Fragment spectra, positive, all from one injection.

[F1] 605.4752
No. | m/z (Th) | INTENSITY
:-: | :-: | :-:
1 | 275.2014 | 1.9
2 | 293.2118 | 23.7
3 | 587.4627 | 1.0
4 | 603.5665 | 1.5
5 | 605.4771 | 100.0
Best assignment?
Tentative composition C37H65O6+. It comes off at 540 s.
Peaks:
275.2014 C18H27O2+
293.2118 C18H29O3+
605.4771 C37H65O6+ (precursor)

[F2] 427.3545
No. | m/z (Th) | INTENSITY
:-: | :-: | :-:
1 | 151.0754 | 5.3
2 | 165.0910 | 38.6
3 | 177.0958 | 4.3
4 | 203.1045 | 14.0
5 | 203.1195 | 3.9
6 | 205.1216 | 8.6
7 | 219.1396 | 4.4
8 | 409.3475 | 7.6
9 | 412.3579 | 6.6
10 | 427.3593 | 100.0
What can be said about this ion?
Tentative composition C29H47O2+. Class: Prenol lipids. It comes off at 519 s.
Peaks:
151.0754 C9H11O2+
165.0910 C10H13O2+
205.1216 C13H17O2+
219.1396 C14H19O2+
409.3475 C29H45O+ (H2O lost)
427.3593 C29H47O2+ (precursor)
Structure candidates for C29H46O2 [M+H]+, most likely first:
CC(C)=CCCC(C)=CCCC(C)CCCC1(C)CCc2c(C)c(O)c(C)c(C)c2O1: 0.30
Cc1c(C)c2c(c(C)c1O)CCC(C)(CCCC(C)CC=CC(C)C=CCC(C)C)O2: 0.05
none of these: 0.65

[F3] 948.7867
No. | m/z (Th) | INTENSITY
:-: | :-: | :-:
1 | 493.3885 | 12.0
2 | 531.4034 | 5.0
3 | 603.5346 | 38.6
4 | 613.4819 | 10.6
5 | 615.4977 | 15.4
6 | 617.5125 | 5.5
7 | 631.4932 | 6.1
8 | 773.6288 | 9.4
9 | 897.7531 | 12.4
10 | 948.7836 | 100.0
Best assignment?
Tentative composition C57H106NO9+. It comes off at 531 s.
Peaks:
493.3885 C30H53O5+
531.4034 C33H55O5+
603.5346 C39H71O4+
615.4977 C39H67O5+
617.5125 C39H69O5+
631.4932 C39H67O6+
773.6288 C48H85O7+
948.7836 C57H106NO9+ (precursor)

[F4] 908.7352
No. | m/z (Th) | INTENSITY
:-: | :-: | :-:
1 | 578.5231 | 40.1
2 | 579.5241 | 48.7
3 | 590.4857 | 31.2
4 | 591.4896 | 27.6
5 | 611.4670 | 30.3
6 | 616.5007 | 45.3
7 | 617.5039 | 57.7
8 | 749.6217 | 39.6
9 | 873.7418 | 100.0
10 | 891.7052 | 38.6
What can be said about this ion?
Tentative composition C57H98NO7+. It comes off at 529 s.
Peaks:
591.4896 C36H65NO5+•
611.4670 C39H63O5+
617.5039 C38H67NO5+•
749.6217 C45H83NO7+•
891.7052 C57H95O7+ (NH3 lost)

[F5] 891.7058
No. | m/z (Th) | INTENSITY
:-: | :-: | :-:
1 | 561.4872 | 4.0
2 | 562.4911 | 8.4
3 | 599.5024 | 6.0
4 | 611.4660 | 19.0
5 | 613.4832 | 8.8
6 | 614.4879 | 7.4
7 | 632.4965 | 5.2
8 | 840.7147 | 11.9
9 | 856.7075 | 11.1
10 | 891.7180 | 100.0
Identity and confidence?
Tentative composition C55H96NaO7+. It comes off at 528 s.
Peaks:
614.4879 C37H67NaO5+•

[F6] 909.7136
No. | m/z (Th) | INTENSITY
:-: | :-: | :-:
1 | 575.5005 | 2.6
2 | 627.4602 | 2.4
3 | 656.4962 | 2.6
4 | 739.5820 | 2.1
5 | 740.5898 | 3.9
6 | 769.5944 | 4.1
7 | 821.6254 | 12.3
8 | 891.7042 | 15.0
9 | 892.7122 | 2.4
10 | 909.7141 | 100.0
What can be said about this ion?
Tentative composition C55H98NaO8+. It comes off at 538 s.
Peaks:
575.5005 C35H68NaO4+
739.5820 C45H80NaO6+
740.5898 C45H81NaO6+•
769.5944 C46H82NaO7+
821.6254 C50H86NaO7+ (C5H12O lost)
891.7042 C55H96NaO7+ (H2O lost)
892.7122 C55H97NaO7+•
909.7141 C55H98NaO8+ (precursor)

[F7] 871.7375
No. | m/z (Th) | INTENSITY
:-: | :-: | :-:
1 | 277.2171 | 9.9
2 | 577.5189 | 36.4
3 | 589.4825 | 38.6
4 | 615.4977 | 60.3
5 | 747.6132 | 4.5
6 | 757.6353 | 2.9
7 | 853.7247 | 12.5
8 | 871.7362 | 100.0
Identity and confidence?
Tentative composition C55H99O7+. It comes off at 525 s.
Peaks:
277.2171 C18H29O2+
577.5189 C37H69O4+
589.4825 C37H65O5+
615.4977 C39H67O5+
747.6132 C46H83O7+
757.6353 C48H85O6+
871.7362 C55H99O7+ (precursor)

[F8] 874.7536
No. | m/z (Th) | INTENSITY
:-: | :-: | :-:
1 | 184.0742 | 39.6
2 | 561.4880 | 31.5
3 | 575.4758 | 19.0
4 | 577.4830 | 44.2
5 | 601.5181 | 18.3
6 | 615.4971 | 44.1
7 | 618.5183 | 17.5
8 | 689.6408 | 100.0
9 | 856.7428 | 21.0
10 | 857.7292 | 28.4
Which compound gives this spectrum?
Mass differences fit NH3 to 857.7292, H2O to 856.7428. No formula scored well. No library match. It comes off at 546 s.

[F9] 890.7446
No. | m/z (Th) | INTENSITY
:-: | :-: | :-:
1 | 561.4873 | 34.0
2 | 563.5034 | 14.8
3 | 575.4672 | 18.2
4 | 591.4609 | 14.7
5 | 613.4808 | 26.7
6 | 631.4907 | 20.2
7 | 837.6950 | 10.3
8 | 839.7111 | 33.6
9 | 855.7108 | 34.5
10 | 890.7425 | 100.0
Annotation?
Tentative composition C54H100NO8+. It comes off at 528 s.
Peaks:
561.4873 C36H65O4+
563.5034 C36H67O4+
575.4672 C36H63O5+
591.4609 C36H63O6+
837.6950 C54H93O6+ (2 H2O + NH3 lost)
855.7108 C54H95O7+ (H2O + NH3 lost)
890.7425 C54H100NO8+ (precursor)

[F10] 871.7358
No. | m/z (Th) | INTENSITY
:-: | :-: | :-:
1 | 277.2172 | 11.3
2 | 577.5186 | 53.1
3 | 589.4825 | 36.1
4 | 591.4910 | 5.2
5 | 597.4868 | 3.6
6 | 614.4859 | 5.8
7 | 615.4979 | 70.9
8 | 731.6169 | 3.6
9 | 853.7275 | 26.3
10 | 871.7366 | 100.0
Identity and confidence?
Tentative composition C55H99O7+. It comes off at 553 s.
Peaks:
277.2172 C18H29O2+
577.5186 C37H69O4+
589.4825 C37H65O5+
597.4868 C39H65O4+
615.4979 C39H67O5+
731.6169 C46H83O6+
853.7275 C55H97O6+ (H2O lost)
871.7366 C55H99O7+ (precursor)

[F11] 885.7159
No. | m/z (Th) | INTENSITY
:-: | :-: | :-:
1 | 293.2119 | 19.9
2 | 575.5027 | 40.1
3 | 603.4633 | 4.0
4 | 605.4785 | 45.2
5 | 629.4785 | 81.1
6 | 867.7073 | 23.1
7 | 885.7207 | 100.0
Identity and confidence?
Tentative composition C55H97O8+. It comes off at 523 s.
Peaks:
293.2119 C18H29O3+
575.5027 C37H67O4+
603.4633 C37H63O6+
605.4785 C37H65O6+
629.4785 C39H65O6+
867.7073 C55H95O7+ (H2O lost)
885.7207 C55H97O8+ (precursor)

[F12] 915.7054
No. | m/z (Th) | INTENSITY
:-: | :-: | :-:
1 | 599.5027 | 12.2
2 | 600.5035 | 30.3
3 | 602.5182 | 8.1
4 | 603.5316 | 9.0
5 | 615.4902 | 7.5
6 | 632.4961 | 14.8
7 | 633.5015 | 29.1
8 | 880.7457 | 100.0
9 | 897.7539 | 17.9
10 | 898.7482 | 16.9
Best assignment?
Composition C57H96NaO7+; not identified further. Another ion of the same compound would help confirm this. It comes off at 538 s.

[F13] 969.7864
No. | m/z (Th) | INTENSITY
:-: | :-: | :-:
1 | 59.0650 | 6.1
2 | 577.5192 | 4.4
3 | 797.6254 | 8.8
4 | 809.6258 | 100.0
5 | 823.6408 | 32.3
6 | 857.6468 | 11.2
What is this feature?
Composition C59H105N2O8+; not identified further. Another ion of the same compound would help confirm this. It comes off at 526 s.

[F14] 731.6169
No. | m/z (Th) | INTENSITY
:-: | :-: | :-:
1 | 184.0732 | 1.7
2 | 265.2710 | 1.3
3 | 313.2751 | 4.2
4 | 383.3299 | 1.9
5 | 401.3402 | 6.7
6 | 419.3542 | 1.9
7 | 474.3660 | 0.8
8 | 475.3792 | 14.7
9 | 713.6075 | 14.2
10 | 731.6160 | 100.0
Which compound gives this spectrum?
Tentative composition C46H83O6+. It comes off at 553 s.
Peaks:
184.0732 C9H12O4+•
313.2751 C19H37O3+
383.3299 C27H43O+
401.3402 C27H45O2+
419.3542 C27H47O3+
475.3792 C30H51O4+
713.6075 C46H81O5+ (H2O lost)
731.6160 C46H83O6+ (precursor)

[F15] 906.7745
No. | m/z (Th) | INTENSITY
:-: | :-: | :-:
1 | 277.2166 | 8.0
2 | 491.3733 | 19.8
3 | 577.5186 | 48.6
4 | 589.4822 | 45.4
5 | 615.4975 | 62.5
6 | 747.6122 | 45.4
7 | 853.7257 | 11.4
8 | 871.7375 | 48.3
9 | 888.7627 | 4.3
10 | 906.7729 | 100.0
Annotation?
Composition C55H104NO8+; not identified further. Class: Glycerolipids. It comes off at 525 s.
Peaks:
277.2166 C18H29O2+
491.3733 C30H51O5+
577.5186 C37H69O4+
589.4822 C37H65O5+
747.6122 C46H83O7+
853.7257 C55H97O6+ (2 H2O + NH3 lost)
871.7375 C55H99O7+ (H2O + NH3 lost)
888.7627 C55H102NO7+ (H2O lost)
906.7729 C55H104NO8+ (precursor)

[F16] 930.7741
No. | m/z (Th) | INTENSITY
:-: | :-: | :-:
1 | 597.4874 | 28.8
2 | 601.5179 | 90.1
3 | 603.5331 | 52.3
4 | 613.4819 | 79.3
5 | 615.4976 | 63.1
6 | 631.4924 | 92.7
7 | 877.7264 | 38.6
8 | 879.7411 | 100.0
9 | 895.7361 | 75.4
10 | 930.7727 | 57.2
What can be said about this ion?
Composition C57H104NO8+; not identified further. Class: Glycerolipids. It comes off at 543 s.
Peaks:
597.4874 C39H65O4+
601.5179 C39H69O4+
603.5331 C39H71O4+
613.4819 C39H65O5+
615.4976 C39H67O5+
631.4924 C39H67O6+
877.7264 C57H97O6+ (2 H2O + NH3 lost)
895.7361 C57H99O7+ (H2O + NH3 lost)
930.7727 C57H104NO8+ (precursor)

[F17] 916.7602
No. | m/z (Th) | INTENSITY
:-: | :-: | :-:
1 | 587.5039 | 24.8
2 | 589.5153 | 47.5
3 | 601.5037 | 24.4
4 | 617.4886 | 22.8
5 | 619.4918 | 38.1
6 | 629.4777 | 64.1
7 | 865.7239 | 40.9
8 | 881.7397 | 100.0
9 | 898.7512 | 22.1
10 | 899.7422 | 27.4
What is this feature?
Tentative composition C56H102NO8+. This scan alone may not settle the call. It comes off at 534 s.
Peaks:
587.5039 C38H67O4+
601.5037 C35H69O7+
619.4918 C38H67O6+
629.4777 C39H65O6+
898.7512 C56H100NO7+ (H2O lost)

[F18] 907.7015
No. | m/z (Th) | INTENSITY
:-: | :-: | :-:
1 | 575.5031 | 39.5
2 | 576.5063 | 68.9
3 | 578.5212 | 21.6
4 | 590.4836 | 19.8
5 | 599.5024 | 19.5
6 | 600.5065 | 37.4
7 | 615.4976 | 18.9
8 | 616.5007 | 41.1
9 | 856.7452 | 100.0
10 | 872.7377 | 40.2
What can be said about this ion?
Tentative composition C55H96NaO8+. Another ion of the same compound would help confirm this. It comes off at 546 s.

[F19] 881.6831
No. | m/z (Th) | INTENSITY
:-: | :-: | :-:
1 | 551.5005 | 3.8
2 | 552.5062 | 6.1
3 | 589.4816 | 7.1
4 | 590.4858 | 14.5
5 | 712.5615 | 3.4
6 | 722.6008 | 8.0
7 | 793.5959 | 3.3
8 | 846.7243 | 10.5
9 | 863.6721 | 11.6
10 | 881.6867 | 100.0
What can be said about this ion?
Tentative composition C53H94NaO8+. Class: Glycerolipids. Another ion of the same compound would help confirm this. It comes off at 519 s.
Peaks:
551.5005 C33H68NaO4+
793.5959 C48H82NaO7+ (C5H12O lost)
863.6721 C53H92NaO7+ (H2O lost)
881.6867 C53H94NaO8+ (precursor)

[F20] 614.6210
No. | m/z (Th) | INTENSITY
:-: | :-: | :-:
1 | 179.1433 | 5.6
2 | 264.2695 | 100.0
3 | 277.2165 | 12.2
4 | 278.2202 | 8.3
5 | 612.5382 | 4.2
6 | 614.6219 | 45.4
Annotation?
Tentative composition C42H80NO+. This scan alone may not settle the call. It comes off at 535 s.
Peaks:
179.1433 C12H19O+
264.2695 C18H34N+
614.6219 C42H80NO+ (precursor)

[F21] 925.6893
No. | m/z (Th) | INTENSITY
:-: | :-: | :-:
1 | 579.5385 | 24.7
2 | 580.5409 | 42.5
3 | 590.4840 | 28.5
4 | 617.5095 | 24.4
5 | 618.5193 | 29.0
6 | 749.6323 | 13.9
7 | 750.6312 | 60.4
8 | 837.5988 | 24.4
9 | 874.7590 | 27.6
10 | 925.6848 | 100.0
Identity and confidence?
Tentative composition C55H98KO8+. It comes off at 539 s.
Peaks:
579.5385 C37H71O4+
590.4840 C39H67KO+•
617.5095 C41H70KO+
618.5193 C41H71KO+•
749.6323 C46H85O7+
750.6312 C48H87KO3+•
837.5988 C50H86KO7+ (C5H12O lost)
925.6848 C55H98KO8+ (precursor)

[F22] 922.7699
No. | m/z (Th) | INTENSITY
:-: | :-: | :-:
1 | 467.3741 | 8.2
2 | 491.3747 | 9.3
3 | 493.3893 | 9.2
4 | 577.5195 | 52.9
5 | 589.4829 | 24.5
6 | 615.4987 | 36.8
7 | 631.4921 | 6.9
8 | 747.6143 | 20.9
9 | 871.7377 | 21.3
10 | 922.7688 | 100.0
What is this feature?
Tentative composition C55H104NO9+. It comes off at 526 s.
Peaks:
467.3741 C28H51O5+
491.3747 C30H51O5+
493.3893 C30H53O5+
577.5195 C37H69O4+
589.4829 C37H65O5+
747.6143 C46H83O7+
922.7688 C55H104NO9+ (precursor)

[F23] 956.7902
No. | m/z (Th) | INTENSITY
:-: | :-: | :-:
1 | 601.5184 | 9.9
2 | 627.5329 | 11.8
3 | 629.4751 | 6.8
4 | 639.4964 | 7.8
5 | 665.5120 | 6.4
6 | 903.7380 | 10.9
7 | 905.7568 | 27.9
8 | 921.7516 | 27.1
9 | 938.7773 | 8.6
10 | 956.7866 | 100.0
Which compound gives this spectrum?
Tentative composition C57H107NNaO8+. Another ion of the same compound would help confirm this. It comes off at 547 s.
Peaks:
629.4751 C37H66NaO6+
639.4964 C39H68NaO5+
938.7773 C57H105NNaO7+ (H2O lost)
956.7866 C57H107NNaO8+ (precursor)

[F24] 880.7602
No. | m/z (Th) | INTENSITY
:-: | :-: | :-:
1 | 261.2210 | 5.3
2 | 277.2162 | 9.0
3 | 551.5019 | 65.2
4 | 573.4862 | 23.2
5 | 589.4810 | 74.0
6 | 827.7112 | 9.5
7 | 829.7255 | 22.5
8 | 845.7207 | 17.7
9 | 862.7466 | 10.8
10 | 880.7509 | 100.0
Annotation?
No formula scored well. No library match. It comes off at 551 s.

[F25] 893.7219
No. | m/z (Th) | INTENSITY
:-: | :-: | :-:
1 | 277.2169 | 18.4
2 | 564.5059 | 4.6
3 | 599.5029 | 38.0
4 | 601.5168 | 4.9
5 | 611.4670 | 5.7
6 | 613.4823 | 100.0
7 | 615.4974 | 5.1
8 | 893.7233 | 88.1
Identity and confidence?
Tentative composition C57H97O7+. It comes off at 541 s.
Peaks:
277.2169 C18H29O2+
599.5029 C39H67O4+
601.5168 C39H69O4+
611.4670 C39H63O5+
613.4823 C39H65O5+
615.4974 C39H67O5+
893.7233 C57H97O7+ (precursor)

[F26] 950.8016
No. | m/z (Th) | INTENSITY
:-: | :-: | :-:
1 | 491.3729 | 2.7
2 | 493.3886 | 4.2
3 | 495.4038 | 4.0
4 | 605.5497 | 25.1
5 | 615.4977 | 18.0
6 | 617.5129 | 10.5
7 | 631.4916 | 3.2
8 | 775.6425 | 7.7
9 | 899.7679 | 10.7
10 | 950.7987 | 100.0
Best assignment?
Tentative composition C57H108NO9+. It comes off at 546 s.
Peaks:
491.3729 C30H51O5+
493.3886 C30H53O5+
495.4038 C30H55O5+
605.5497 C39H73O4+
617.5129 C39H69O5+
775.6425 C48H87O7+
950.7987 C57H108NO9+ (precursor)

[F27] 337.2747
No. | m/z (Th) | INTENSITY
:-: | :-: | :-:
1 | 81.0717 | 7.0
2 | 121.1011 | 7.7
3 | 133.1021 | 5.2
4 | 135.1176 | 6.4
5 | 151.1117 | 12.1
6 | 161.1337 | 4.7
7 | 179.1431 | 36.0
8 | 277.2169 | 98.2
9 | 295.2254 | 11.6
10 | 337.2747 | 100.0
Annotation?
Probably FA 21:3;O, C21H36O3, as [M+H]+. It comes off at 550 s.
Peaks:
121.1011 C9H13+
133.1021 C10H13+
135.1176 C10H15+
151.1117 C10H15O+
161.1337 C12H17+
179.1431 C12H19O+
277.2169 C18H29O2+ (C3H8O lost)
337.2747 C21H37O3+ (precursor)

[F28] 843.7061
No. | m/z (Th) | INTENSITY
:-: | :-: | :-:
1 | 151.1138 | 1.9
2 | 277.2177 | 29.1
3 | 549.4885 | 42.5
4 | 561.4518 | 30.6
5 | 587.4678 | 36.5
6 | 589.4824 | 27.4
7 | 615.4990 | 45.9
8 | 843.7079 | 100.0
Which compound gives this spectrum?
Tentative composition C53H95O7+. Another ion of the same compound would help confirm this. It comes off at 548 s.
Peaks:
277.2177 C18H29O2+
549.4885 C35H65O4+
561.4518 C35H61O5+
587.4678 C37H63O5+
589.4824 C37H65O5+
615.4990 C39H67O5+
843.7079 C53H95O7+ (precursor)

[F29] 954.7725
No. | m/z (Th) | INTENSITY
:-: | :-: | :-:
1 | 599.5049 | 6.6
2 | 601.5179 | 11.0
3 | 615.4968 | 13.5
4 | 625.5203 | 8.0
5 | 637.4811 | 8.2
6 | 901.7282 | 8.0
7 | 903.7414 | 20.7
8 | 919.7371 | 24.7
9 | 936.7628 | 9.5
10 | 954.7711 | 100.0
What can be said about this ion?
Mass differences fit H2O to 936.7628, H2O + NH3 to 919.7371. No formula scored well. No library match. It comes off at 536 s.

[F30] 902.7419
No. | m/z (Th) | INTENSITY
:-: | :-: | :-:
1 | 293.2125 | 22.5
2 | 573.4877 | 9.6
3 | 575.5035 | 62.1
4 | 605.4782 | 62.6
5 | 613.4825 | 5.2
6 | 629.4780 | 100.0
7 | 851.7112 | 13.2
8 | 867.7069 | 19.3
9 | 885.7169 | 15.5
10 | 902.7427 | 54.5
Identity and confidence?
Tentative composition C55H100NO8+. It comes off at 524 s.
Peaks:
293.2125 C18H29O3+
573.4877 C37H65O4+
575.5035 C37H67O4+
605.4782 C37H65O6+
613.4825 C39H65O5+
629.4780 C39H65O6+
867.7069 C55H95O7+ (H2O + NH3 lost)
885.7169 C55H97O8+ (NH3 lost)
902.7427 C55H100NO8+ (precursor)

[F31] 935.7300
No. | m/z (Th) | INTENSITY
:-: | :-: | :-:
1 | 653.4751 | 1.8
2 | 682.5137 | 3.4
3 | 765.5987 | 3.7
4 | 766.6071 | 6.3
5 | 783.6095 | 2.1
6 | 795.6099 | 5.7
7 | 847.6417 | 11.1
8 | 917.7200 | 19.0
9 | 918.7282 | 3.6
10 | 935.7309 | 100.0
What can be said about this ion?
Tentative composition C57H100NaO8+. It comes off at 542 s.
Peaks:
682.5137 C41H71NaO6+•
765.5987 C47H82NaO6+
766.6071 C47H83NaO6+•
783.6095 C47H84NaO7+
795.6099 C48H84NaO7+
847.6417 C52H88NaO7+ (C5H12O lost)
917.7200 C57H98NaO7+ (H2O lost)
918.7282 C57H99NaO7+•
935.7309 C57H100NaO8+ (precursor)

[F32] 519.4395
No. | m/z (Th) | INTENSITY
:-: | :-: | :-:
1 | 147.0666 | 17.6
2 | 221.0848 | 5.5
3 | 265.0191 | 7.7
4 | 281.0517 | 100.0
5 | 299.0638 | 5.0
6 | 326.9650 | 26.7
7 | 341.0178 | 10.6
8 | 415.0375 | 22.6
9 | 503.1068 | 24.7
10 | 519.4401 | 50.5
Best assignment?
Reads as siloxane background ion. It comes off at 532 s.

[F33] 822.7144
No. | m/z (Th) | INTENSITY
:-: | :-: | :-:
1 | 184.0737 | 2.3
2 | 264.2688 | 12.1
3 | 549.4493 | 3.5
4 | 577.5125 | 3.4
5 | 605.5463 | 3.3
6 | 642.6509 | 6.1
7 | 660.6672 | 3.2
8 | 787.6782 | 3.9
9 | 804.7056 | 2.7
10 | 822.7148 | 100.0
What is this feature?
Tentative composition C50H96NO7+. This scan alone may not settle the call. It comes off at 528 s.

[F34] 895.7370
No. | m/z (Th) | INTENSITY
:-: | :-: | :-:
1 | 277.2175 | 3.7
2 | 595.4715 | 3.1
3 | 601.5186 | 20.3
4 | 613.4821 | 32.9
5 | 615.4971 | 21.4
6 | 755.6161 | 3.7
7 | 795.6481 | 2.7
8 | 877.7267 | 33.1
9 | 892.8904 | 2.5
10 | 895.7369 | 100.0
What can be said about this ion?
Tentative composition C57H99O7+. It comes off at 543 s.
Peaks:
277.2175 C18H29O2+
595.4715 C39H63O4+
601.5186 C39H69O4+
613.4821 C39H65O5+
615.4971 C39H67O5+
755.6161 C48H83O6+
795.6481 C51H87O6+
877.7267 C57H97O6+ (H2O lost)
895.7369 C57H99O7+ (precursor)

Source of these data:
Species: Rattus norvegicus
Method: QTOF positive mode
Material: mammary gland fat pad
Study: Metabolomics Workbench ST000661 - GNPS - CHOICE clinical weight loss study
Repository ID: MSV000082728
